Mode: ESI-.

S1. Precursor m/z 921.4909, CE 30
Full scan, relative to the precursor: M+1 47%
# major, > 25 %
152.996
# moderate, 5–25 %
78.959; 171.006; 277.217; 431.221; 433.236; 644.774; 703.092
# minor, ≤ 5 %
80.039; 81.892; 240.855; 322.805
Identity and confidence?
Tentatively CCC=CC=CC=CCCCCCCCCCC(=O)OCC(O)COP(=O)(O)OCC(O)COP(=O)(O)OCC(O)COC(=O)CCCCCCCCC=CC=CCCCCC or a related isomer (C45H80O15P2, [M-H]-). Class: Glycerophospholipids. (p = 0.52). tR 8.6 min.
Ranked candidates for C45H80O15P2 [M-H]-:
  CCC=CC=CC=CCCCCCCCCCC(=O)OCC(O)COP(=O)(O)OCC(O)COP(=O)(O)OCC(O)COC(=O)CCCCCCCCC=CC=CCCCCC: 0.42
  something else: 0.58
Peaks:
  78.959: O3P-
  152.996: C3H6O5P-
  171.006: C3H8O6P-
  277.217: C18H29O2-

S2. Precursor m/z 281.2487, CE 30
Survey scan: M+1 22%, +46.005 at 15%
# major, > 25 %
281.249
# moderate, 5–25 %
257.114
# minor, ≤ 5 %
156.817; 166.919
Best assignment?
Ion formula probably C18H33O2-. tR 8.6 min.

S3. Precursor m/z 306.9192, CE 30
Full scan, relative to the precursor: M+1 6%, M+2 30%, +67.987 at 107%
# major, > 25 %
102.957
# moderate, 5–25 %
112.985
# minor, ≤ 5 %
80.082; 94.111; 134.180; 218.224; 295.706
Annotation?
Reads as inorganic or metal-containing ion. (p = 0.65). tR 8.6 min.

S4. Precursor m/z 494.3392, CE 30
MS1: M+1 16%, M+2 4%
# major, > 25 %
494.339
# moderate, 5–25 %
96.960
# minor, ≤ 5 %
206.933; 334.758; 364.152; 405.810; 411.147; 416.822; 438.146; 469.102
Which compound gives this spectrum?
[M-H]- of C29H50O4S; probably beta-Sitosteryl sulfate, CCC(CCC(C)C1CCC2C3CC=C4CC(OS(=O)(=O)O)CCC4(C)C3CCC12C)C(C)C or a near isomer. Class: Steroids and steroid derivatives. The selected precursor is its M+1 isotope peak. (p = 0.77). tR 8.6 min.

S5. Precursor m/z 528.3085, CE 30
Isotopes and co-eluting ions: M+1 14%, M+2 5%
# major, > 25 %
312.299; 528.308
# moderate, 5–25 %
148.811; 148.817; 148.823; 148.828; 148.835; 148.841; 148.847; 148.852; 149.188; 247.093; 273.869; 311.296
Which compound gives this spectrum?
Ion formula probably C28H47O7S-. The selected precursor is its M+1 isotope peak. tR 8.6 min.

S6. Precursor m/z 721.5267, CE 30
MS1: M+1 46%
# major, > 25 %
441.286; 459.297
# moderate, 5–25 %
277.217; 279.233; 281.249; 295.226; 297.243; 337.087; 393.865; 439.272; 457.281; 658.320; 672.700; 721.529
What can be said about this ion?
Ion formula probably C42H73O9-. (p = 0.56). tR 8.6 min.
Peaks:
  277.217: C18H29O2-
  279.233: C18H31O2-
  281.249: C18H33O2-
  295.226: C18H31O3-
  297.243: C18H33O3-
  439.272: C24H39O7-
  441.286: C24H41O7-
  457.281: C24H41O8-
  459.297: C24H43O8-
  721.529: C42H73O9- precursor

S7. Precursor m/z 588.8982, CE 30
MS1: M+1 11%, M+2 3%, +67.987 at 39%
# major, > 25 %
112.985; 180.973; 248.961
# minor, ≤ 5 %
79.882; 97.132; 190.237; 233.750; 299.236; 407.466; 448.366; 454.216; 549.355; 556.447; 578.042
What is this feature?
Reads as inorganic or metal-containing ion. (p = 0.80). tR 8.6 min.

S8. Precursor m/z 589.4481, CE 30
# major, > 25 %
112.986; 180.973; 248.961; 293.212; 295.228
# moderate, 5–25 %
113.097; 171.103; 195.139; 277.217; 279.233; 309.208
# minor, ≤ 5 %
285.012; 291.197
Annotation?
Ion formula probably C34H62NaO6-. Another ion of the same compound would help confirm this. (p = 0.84) The spectrum may be mixed. tR 8.6 min.
Peaks:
  112.986: C2H2NaO4-
  113.097: C7H13O-
  171.103: C9H15O3-
  195.139: C12H19O2-
  277.217: C18H29O2-
  279.233: C18H31O2-
  291.197: C18H27O3-
  293.212: C18H29O3-
  295.228: C18H31O3-
  309.208: C18H29O4-

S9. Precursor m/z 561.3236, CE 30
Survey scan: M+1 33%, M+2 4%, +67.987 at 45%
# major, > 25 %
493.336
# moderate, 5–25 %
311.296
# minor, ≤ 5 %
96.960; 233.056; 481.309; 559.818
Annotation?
Tentatively beta-Sitosteryl sulfate, CCC(CCC(C)C1CCC2C3CC=C4CC(OS(=O)(=O)O)CCC4(C)C3CCC12C)C(C)C or a related isomer (C29H50O4S, [M-H+HCOONa]-). Another ion of the same compound would help confirm this. (p = 0.61). tR 8.6 min.
Peaks:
  311.296: C20H39O2-

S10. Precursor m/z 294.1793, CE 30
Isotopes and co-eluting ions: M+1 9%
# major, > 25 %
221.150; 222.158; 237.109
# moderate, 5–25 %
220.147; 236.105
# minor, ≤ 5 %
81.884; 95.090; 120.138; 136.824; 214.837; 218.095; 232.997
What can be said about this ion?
Composition C17H25O4-; not identified further. The selected precursor is its M+1 isotope peak. tR 8.6 min.

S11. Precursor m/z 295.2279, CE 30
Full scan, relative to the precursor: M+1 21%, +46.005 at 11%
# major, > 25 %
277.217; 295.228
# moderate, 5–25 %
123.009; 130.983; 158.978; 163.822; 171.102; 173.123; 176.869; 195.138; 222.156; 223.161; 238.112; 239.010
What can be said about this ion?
Composition C18H31O3-; not identified further. tR 8.6 min.

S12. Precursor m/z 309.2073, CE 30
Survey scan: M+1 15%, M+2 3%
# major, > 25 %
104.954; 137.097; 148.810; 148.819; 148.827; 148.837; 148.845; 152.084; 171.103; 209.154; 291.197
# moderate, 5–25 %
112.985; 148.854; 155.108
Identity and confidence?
Composition C18H29O4-; not identified further. tR 8.6 min.

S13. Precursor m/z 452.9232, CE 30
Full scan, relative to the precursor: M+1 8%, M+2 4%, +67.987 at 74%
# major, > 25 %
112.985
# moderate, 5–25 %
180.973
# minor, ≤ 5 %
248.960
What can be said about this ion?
Probably not a sample metabolite as such: salt cluster ion, C7H7O14Na6-. (p = 0.96). tR 8.6 min.

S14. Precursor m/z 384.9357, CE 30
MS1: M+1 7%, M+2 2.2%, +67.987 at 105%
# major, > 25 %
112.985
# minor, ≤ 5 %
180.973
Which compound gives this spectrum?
Probably not a sample metabolite as such: salt cluster ion, C6O6F9Na2-. (p = 0.96). tR 8.6 min.

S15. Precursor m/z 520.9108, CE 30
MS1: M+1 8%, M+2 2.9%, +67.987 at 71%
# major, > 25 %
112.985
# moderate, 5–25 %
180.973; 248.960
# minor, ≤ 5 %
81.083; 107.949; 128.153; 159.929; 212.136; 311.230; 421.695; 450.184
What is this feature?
Reads as inorganic or metal-containing ion. (p = 0.80). tR 8.6 min.

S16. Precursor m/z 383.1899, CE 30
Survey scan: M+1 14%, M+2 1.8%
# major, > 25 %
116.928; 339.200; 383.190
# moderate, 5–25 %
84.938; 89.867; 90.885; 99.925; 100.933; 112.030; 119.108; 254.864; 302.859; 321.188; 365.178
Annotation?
Neutral losses: CO2 to 339.200. tR 8.6 min.

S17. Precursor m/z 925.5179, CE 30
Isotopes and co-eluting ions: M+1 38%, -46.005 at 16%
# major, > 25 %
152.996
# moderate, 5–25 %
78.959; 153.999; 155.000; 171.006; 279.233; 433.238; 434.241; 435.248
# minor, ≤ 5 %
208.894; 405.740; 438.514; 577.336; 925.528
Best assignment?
Ion formula probably C45H81O15P2-. Class: Glycerophospholipids. The selected precursor is its M+2 isotope peak. (p = 0.88). tR 8.6 min.

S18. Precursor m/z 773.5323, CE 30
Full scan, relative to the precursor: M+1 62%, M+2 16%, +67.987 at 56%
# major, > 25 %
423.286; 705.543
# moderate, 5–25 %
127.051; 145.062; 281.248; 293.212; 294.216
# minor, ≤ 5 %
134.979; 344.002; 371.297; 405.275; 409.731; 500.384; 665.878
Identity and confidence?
Ion formula probably C42H74N2NaO9-. Another ion of the same compound would help confirm this. (p = 0.80). tR 8.7 min.
Peaks:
  127.051: C5H7N2O2-
  145.062: C5H9N2O3-

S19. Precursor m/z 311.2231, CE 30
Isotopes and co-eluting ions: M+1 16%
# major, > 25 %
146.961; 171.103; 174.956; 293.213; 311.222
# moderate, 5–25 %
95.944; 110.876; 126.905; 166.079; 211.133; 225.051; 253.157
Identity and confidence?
Ion formula probably C18H31O4-. Much of the strong signal is not assigned to this ion. tR 8.7 min.

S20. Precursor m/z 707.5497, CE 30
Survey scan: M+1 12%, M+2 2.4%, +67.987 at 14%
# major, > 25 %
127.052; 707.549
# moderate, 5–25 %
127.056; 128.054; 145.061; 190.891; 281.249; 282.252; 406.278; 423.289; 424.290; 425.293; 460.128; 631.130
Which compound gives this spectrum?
Ion formula probably C41H73N2O7-. The selected precursor is its M+2 isotope peak. (p = 0.73). tR 8.7 min.

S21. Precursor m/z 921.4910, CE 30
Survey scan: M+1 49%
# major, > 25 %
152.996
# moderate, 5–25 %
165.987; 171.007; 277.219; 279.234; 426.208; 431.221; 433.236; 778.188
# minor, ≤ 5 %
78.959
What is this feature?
Tentatively CCC=CC=CC=CCCCCCCCCCC(=O)OCC(O)COP(=O)(O)OCC(O)COP(=O)(O)OCC(O)COC(=O)CCCCCCCCC=CC=CCCCCC or a related isomer (C45H80O15P2, [M-H]-). Class: Glycerophospholipids. (p = 0.52). tR 8.7 min.
Ranked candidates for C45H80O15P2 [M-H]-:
  CCC=CC=CC=CCCCCCCCCCC(=O)OCC(O)COP(=O)(O)OCC(O)COP(=O)(O)OCC(O)COC(=O)CCCCCCCCC=CC=CCCCCC: 0.42
  something else: 0.58
Peaks:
  78.959: O3P-
  152.996: C3H6O5P-
  171.007: C3H8O6P-
  279.234: C18H31O2-

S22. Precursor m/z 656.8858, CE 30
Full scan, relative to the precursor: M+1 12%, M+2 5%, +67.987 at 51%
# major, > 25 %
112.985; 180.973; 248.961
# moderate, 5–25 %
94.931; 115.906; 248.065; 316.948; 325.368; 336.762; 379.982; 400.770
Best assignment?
Reads as inorganic or metal-containing ion. (p = 0.80). tR 8.7 min.

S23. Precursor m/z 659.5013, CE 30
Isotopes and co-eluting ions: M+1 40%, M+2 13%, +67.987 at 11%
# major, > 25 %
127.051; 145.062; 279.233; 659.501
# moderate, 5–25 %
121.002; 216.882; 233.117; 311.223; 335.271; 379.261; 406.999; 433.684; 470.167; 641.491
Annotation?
Ion formula probably C39H67N2O6-. (p = 0.89). tR 8.7 min.
Peaks:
  127.051: C5H7N2O2-
  145.062: C5H9N2O3-
  233.117: C14H17O3-
  279.233: C18H31O2-
  311.223: C18H31O4-
  335.271: C20H35N2O2-
  379.261: C21H35N2O4-
  641.491: C39H65N2O5-
  659.501: C39H67N2O6- precursor

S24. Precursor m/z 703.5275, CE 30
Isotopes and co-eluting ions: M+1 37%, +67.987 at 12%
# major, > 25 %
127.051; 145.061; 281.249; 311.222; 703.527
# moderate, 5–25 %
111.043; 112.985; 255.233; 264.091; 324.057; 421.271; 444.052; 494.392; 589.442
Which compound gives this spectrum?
Not annotated. tR 8.7 min.

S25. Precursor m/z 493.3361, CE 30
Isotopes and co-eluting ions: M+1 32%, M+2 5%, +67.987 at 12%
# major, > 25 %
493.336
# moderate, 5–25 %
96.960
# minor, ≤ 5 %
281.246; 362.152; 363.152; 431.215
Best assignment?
[M-H]- of C29H50O4S; probably beta-Sitosteryl sulfate, CCC(CCC(C)C1CCC2C3CC=C4CC(OS(=O)(=O)O)CCC4(C)C3CCC12C)C(C)C or a near isomer. A better scan would help confirm this. (p = 0.76). tR 8.7 min.
Ranked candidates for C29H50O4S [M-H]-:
  beta-Sitosteryl sulfate, CCC(CCC(C)C1CCC2C3CC=C4CC(OS(=O)(=O)O)CCC4(C)C3CCC12C)C(C)C: 0.34
  CCC(CCC(C)C1CCC2C3=CCC4CC(OS(=O)(=O)O)CCC4(C)C3CCC21C)C(C)C: 0.11
  CC(C)CCCC(C)C1CCC2(C)C3CC=C4CC(OS(=O)(=O)O)CCC4(C)C3(C)CCC12C: 0.06
  CCC(CCC(C)C1CCC2C3C=CC4CC(OS(=O)(=O)O)CCC4(C)C3CCC12C)C(C)C: 0.04
  something else: 0.45
Peaks:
  96.960: HO4S-
  493.336: C29H49O4S- precursor

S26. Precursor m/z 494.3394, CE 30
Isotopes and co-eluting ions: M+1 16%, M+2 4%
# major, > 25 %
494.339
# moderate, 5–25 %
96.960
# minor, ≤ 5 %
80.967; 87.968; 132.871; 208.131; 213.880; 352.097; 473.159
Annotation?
[M-H]- of C29H50O4S; probably beta-Sitosteryl sulfate, CCC(CCC(C)C1CCC2C3CC=C4CC(OS(=O)(=O)O)CCC4(C)C3CCC12C)C(C)C or a near isomer. Class: Steroids and steroid derivatives. The selected precursor is its M+1 isotope peak. (p = 0.78). tR 8.7 min.

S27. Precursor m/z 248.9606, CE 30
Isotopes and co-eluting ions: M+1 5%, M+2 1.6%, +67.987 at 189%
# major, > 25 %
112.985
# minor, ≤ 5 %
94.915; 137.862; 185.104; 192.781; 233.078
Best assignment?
Reads as inorganic or metal-containing ion. (p = 0.65). tR 8.7 min.

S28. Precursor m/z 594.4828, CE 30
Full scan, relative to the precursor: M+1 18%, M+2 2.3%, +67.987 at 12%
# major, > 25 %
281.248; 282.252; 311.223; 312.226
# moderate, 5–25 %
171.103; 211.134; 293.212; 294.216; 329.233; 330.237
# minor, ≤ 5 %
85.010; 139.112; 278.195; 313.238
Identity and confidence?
C36H65O6-; most likely C36H66O6 as [M-H]-. No structure assigned. Class: Fatty Acyls. The selected precursor is its M+1 isotope peak. (p = 0.92). tR 8.7 min.

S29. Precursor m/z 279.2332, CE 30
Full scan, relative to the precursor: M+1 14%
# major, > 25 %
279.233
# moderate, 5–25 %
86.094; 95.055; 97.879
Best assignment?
Ion formula probably C18H31O2-. Possibly formed in the source. tR 8.7 min.

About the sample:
Source: Helicoverpa armigera
Instrument: Thermo Fusion Tribrid Orbitrap
Sample: medium: artificial diet; material: whole larvae; method: negative mode; treatment: artificial diet with rCanPI-7 protease inhibitor; time: late response (48 h); chromatography: Reversed phase; ACQUITY UPLC HSS T3 (100 x 2.1mm,1.8um)
Study: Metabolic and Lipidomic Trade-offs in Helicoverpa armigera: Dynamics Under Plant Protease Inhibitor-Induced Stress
